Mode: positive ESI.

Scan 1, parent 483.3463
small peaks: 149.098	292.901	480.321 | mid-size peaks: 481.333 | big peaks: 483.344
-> Composition C29H48NaO4+; not identified further. This ion alone may not settle the call. It comes off at 395 s.

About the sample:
Organism: Mus musculus
Mass spectrometer: maXis
Preparation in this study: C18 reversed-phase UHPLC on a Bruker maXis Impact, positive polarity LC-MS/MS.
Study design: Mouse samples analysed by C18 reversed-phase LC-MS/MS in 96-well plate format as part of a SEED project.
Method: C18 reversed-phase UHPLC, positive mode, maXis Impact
Dataset: SEED - select analysis files
